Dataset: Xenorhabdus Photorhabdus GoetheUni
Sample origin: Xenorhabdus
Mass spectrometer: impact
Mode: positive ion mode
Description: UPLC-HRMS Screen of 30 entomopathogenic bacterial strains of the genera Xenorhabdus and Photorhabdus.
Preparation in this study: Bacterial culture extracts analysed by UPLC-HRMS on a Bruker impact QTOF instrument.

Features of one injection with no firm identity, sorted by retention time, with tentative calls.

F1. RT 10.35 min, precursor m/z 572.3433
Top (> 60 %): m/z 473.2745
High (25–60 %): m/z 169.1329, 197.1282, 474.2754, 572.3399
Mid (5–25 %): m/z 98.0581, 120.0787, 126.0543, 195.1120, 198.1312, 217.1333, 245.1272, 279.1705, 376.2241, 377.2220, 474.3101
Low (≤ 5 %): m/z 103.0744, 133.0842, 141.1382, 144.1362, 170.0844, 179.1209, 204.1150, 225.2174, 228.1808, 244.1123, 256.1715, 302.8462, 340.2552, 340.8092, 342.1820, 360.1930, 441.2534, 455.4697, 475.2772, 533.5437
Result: Tentatively CC(C)CC(NC(=O)C(Cc1ccccc1)NC(=O)C1CCCN1C(=O)C1CCCN1C(=O)C(N)C(C)C)C(=O)O or a related isomer (C30H45N5O6, [M+H]+). Class: Polypeptides.
Candidates for C30H45N5O6 [M+H]+, with the chance of each: CC(C)CC(NC(=O)C(Cc1ccccc1)NC(=O)C1CCCN1C(=O)C1CCCN1C(=O)C(N)C(C)C)C(=O)O (54%); CCC(C)C(NC(=O)C(Cc1ccccc1)NC(=O)C1CCCN1C(=O)C1CCCN1C(=O)C(N)C(C)C)C(=O)O (in silico) (5%); something else (41%)

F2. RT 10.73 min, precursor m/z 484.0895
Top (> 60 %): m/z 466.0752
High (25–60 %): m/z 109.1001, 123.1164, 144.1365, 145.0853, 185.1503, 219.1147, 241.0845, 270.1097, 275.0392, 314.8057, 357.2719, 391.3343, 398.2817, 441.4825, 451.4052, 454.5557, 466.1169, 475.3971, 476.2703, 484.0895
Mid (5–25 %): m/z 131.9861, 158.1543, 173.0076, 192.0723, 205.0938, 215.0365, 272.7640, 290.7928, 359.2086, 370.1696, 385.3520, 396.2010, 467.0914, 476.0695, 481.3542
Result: Mass differences fit H2O to 466.0752. Low-mass fragments fit 123.1164 C9H15+. Tentative formulas, best first: C20H22NO11S+ (53% of fragment height).

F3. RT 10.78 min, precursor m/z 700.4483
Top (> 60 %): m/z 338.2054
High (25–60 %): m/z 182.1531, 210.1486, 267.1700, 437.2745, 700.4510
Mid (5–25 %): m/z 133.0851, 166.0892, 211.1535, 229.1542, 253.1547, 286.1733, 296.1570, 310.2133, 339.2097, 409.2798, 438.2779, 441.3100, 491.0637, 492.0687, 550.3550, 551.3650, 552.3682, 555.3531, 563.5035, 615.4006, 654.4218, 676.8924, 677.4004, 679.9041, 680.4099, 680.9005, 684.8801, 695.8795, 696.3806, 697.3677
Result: Tentative formulas, best first: C33H66NO14+ (77% of fragment height).

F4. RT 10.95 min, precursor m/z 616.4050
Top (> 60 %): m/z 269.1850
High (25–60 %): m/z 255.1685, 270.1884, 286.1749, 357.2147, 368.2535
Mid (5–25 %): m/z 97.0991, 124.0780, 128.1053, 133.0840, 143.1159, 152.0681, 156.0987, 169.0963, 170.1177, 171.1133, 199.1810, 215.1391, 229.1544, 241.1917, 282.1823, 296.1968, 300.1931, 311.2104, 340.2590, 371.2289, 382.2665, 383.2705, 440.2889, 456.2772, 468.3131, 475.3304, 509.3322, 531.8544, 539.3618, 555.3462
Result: Low-mass fragments fit 170.1177 C9H16NO2+, 97.0991 C7H13+.

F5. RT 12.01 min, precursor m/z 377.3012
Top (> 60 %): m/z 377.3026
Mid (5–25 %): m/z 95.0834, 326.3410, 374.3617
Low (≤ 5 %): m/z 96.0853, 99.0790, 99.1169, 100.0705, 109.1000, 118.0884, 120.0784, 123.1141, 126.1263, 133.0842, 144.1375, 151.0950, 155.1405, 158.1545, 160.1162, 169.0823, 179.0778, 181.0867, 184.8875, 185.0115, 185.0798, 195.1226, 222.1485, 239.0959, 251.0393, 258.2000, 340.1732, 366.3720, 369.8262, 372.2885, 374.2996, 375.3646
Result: Low-mass fragments fit 126.1263 C8H16N+, 99.1169 C7H15+.

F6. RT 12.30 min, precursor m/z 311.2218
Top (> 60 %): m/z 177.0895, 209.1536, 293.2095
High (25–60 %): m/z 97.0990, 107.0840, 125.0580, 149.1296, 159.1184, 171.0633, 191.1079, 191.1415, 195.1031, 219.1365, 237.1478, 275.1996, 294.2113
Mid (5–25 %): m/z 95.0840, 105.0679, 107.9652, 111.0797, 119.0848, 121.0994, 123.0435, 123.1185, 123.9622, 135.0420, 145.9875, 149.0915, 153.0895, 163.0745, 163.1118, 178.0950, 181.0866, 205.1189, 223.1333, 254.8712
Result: Mass differences fit H2O to 293.2095, 2 H2O to 275.1996. Best ion formula, uncertain: C18H31O4+.
